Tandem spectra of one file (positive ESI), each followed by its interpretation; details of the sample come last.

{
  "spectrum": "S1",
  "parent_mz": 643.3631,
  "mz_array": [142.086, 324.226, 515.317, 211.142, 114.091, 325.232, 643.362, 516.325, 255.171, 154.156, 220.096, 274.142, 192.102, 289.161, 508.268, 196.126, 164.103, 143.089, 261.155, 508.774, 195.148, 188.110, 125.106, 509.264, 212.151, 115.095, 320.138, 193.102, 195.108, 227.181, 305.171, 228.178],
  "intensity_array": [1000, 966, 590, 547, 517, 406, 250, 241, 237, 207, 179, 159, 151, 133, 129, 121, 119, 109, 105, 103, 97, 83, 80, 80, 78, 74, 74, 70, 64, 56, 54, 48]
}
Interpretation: Low-mass fragments fit 125.106 C7H13N2+, 114.091 C6H12NO+. No confident formula. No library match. tR 6.1 min.

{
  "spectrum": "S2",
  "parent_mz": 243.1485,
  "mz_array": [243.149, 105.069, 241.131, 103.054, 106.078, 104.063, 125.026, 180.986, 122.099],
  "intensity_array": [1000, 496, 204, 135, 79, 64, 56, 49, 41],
  "ion": ["C15H19N2O+ (precursor)", "C8H9+", "", "C8H7+", "C8H10+•", "", "", "", ""]
}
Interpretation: Likely formula C15H18N2O ([M+H]+, ion C15H19N2O+). Estimated probability 0.87. tR 2.8 min.

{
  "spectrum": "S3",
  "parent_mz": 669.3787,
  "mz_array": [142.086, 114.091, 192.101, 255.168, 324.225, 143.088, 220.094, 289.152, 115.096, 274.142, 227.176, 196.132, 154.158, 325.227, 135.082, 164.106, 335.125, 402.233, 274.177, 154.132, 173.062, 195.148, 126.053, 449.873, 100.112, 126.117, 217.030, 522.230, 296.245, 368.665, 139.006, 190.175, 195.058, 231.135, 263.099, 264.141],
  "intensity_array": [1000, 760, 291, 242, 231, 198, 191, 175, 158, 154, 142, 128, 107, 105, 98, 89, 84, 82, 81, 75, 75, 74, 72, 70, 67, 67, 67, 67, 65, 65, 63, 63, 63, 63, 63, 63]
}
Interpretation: Low-mass fragments fit 154.158 C10H20N+, 114.091 C6H12NO+, 100.112 C6H14N+. No confident formula. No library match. tR 5.8 min.

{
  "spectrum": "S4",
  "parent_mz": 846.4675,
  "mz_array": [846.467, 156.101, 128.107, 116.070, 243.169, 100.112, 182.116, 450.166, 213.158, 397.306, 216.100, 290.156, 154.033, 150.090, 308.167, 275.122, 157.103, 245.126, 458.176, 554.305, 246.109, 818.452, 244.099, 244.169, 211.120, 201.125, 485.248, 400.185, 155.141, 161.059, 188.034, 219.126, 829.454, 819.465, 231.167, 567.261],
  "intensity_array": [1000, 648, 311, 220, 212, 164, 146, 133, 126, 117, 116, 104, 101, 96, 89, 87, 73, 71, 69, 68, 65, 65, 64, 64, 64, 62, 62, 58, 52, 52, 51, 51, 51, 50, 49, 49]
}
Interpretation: Low-mass fragments fit 128.107 C7H14NO+, 116.070 C5H10NO2+, 100.112 C6H14N+. No confident formula. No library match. tR 5.5 min.

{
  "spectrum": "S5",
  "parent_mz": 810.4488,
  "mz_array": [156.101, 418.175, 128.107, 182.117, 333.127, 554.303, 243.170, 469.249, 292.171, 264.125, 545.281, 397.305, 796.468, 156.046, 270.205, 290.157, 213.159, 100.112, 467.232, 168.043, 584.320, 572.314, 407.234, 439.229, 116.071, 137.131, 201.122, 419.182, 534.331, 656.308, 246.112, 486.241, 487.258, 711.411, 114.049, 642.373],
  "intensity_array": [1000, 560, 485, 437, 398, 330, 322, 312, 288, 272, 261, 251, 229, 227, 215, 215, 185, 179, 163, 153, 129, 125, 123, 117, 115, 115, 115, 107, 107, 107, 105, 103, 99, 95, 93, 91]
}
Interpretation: Low-mass fragments fit 116.071 C5H10NO2+, 100.112 C6H14N+. No confident formula. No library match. tR 5.0 min.

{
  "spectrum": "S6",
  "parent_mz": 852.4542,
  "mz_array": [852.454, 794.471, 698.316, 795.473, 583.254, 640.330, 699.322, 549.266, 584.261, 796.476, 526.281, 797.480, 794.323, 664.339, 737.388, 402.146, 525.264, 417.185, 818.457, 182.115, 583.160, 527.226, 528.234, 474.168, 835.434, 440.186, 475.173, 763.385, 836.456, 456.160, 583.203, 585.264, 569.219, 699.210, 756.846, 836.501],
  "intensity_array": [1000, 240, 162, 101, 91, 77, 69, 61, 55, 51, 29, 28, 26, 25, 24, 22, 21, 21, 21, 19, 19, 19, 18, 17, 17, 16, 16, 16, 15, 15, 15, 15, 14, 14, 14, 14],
  "ion": ["C43H67N5NaO9S+ (precursor)", "C43H64N5O9+ (loss of H3NaS)", "", "", "", "", "", "", "", "", "", "", "", "", "", "", "", "", "", "C8H17NNaO2+", "", "", "", "", "", "", "", "", "", "", "", "", "", "", "", ""]
}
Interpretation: Best ion formula, uncertain: C43H67N5NaO9S+. Class: Peptidomimetics. Estimated probability 0.59. tR 4.4 min.

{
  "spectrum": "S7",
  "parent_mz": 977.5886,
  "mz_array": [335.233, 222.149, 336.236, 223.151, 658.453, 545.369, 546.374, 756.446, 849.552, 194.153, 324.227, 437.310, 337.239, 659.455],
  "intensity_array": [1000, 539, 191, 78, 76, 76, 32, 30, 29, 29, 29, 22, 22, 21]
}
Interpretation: Tentatively Apramide A, C#CCCCCC(C)C(=O)N(C)C(C)C(=O)N(C)C(C(=O)N1CCCC1C(=O)N(C)C(C(=O)N(C)C(C(=O)N(C)C(Cc1ccc(OC)cc1)C(=O)N(C)Cc1nccs1)C(C)C)C(C)C)C(C)C or a related isomer (C52H80N8O8S, [M+H]+). Class: Peptidomimetics. Estimated probability 0.51. tR 6.1 min.
Possible structures for C52H80N8O8S [M+H]+ (probability): 31% Apramide A, C#CCCCCC(C)C(=O)N(C)C(C)C(=O)N(C)C(C(=O)N1CCCC1C(=O)N(C)C(C(=O)N(C)C(C(=O)N(C)C(Cc1ccc(OC)cc1)C(=O)N(C)Cc1nccs1)C(C)C)C(C)C)C(C)C | 69% something else

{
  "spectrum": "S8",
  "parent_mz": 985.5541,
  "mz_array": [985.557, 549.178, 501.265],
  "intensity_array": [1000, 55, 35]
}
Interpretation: Likely formula C51H78N8O8S ([M+Na]+, ion C51H78N8NaO8S+). Class: Peptidomimetics. Another ion of the same compound would help confirm this. Estimated probability 0.74. tR 5.6 min.

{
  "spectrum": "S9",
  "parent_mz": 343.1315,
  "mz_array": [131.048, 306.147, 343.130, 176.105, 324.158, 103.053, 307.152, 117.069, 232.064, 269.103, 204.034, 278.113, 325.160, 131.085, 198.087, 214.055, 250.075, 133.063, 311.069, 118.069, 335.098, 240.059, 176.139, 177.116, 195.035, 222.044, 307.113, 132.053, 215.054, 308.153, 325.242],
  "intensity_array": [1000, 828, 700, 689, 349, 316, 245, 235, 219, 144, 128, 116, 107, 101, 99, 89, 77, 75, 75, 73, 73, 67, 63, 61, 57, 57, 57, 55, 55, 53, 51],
  "ion": ["C9H7O+", "", "C18H20ClN4O+ (precursor)", "C9H12N4+•", "", "C8H7+", "", "C9H9+", "C14H13ClO+•", "", "C12H9ClO+•", "", "", "C10H11+", "", "", "", "", "", "", "", "", "", "", "", "", "", "", "", "", ""]
}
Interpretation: Best ion formula, uncertain: C18H20ClN4O+. Estimated probability 0.51. tR 3.8 min.

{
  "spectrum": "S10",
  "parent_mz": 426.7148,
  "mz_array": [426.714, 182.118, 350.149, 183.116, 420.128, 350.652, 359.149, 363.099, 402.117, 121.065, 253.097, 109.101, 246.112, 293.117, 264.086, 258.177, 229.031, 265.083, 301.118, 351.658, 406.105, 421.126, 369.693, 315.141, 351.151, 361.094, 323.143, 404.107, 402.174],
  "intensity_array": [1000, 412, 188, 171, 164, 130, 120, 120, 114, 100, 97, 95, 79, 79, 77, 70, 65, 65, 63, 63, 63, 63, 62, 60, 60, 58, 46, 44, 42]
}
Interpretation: Low-mass fragments fit 121.065 C8H9O+, 109.101 C8H13+. No confident formula. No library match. tR 4.6 min.

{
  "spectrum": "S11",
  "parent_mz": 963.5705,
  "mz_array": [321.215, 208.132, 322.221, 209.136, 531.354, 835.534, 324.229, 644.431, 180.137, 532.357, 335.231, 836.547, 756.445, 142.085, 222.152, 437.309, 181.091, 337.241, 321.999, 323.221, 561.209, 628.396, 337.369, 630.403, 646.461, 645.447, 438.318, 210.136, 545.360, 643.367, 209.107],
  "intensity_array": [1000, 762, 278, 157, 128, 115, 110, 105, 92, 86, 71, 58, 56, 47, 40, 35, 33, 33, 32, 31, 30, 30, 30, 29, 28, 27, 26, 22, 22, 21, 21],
  "ion": ["", "", "", "", "", "", "", "", "C11H18NO+", "", "", "", "", "", "C10H24NO2S+", "", "", "", "", "", "", "", "", "", "", "", "", "", "", "", ""]
}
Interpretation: Likely formula C51H78N8O8S ([M+H]+, ion C51H79N8O8S+). Class: Peptidomimetics. Estimated probability 0.77. tR 5.6 min.
Possible structures for C51H78N8O8S [M+H]+ (probability): 30% Apramide B, C#CCCCCCC(=O)N(C)C(C)C(=O)N(C)C(C(=O)N1CCCC1C(=O)N(C)C(C(=O)N(C)C(C(=O)N(C)C(Cc1ccc(OC)cc1)C(=O)N(C)Cc1nccs1)C(C)C)C(C)C)C(C)C | 70% something else

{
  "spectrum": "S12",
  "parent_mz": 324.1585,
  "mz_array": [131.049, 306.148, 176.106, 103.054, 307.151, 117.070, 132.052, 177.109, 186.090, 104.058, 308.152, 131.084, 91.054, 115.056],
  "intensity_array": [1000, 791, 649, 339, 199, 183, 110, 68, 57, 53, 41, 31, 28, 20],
  "ion": ["C9H7O+", "C20H20NO2+ (loss of H2O)", "C11H14NO+", "C8H7+", "", "C9H9+", "", "", "C12H12NO+", "", "", "", "", ""]
}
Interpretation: Likely formula C20H21NO3 ([M+H]+, ion C20H22NO3+). Class: Cinnamic acids and derivatives. Estimated probability 0.88. tR 3.8 min.

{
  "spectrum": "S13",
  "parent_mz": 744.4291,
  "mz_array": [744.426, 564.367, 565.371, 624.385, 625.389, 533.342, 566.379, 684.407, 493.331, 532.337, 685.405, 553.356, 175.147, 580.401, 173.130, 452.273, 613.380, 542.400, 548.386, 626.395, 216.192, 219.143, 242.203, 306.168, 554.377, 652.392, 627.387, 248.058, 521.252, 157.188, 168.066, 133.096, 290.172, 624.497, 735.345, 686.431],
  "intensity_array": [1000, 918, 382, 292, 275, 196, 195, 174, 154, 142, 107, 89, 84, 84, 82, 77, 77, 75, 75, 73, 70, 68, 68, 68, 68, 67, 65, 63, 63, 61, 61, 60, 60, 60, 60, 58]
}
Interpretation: Neutral losses: C2H4O2 to 684.407, C6H12O6 to 564.367. Low-mass fragments fit 133.096 C5H13N2O2+. Formula candidates: C39H63NNaO11+ (score 0.11, explains 92%). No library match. tR 5.8 min.

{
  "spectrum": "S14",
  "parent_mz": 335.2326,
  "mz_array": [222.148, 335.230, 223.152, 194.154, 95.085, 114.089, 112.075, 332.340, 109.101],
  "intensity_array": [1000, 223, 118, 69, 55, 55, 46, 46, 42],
  "ion": ["C13H20NO2+", "C19H31N2O3+ (precursor)", "", "C12H20NO+", "C7H11+", "", "C6H10NO+", "", "C8H13+"]
}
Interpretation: Best ion formula, uncertain: C19H31N2O3+. Estimated probability 0.70. tR 6.1 min.

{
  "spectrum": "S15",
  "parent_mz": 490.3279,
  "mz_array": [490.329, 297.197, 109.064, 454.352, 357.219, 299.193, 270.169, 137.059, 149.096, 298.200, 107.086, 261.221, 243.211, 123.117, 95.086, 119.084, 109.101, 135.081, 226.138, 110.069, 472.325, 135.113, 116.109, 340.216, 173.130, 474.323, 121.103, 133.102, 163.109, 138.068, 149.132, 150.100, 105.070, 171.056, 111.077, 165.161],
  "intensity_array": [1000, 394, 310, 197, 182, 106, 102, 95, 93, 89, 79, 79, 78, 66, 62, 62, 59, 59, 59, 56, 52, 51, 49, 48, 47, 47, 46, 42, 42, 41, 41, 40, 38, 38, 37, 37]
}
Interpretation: Neutral losses: HCl to 454.352. Low-mass fragments fit 149.132 C11H17+, 149.096 C10H13O+, 133.102 C10H13+, 123.117 C9H15+, 119.084 C9H11+, 109.101 C8H13+, 107.086 C8H11+, 105.070 C8H9+, 95.086 C7H11+. No confident formula. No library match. tR 5.9 min.

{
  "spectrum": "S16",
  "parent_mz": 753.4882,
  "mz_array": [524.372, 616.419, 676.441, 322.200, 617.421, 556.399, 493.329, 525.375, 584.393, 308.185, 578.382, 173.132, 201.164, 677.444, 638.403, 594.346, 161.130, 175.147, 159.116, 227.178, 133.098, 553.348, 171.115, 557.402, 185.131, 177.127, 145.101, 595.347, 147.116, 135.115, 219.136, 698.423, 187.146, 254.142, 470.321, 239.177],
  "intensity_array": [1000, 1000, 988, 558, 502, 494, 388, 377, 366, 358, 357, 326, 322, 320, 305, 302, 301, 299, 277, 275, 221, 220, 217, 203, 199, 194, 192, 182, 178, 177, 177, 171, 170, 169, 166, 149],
  "ion": ["", "C36H58NO7+", "C38H62NO9+ (loss of C2H7NO2)", "C18H28NO4+", "C33H61O10+", "C34H54NO5+", "", "", "C32H56O9+•", "C17H26NO4+", "C33H54O8+•", "C13H17+", "", "", "C38H56NO7+", "C31H50N2O9+•", "", "C13H19+", "C12H15+", "C17H23+", "", "C29H49N2O8+", "", "", "C14H17+", "C12H17O+", "C11H13+", "C32H51O10+", "C11H15+", "", "C14H19O2+", "", "", "C16H18N2O+•", "C26H46O7+•", "C18H23+"]
}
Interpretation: Best ion formula, uncertain: C40H69N2O11+. Another ion of the same compound would help confirm this. Estimated probability 0.64. tR 6.0 min.

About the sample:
Species: Alcyonacea (coral)
Mass spectrometer: maXis 4G
Preparation in this study: Extracts analysed on a maXis 4G Q-TOF mass spectrometer.
Method: maXis 4G, LC-MS/MS
Material: coral extract
Project: SIO coral
